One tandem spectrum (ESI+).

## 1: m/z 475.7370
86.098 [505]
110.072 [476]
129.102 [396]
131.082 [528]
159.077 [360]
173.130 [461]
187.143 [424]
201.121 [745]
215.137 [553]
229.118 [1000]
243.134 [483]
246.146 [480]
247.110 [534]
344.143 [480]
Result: Fragments with one fitting formula: 131.082 C5H11N2O2+, 129.102 C6H13N2O+. Retention 2.9 min.

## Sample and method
Organism: Mus musculus
Instrument: maXis 4G
Preparation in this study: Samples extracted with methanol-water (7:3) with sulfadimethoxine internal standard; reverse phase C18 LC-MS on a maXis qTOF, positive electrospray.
Extract: methanol-water (7:3)
Material: duodenum
Treatment: glycocholic acid gavage
Study: Bile acids gavage experiment
Repository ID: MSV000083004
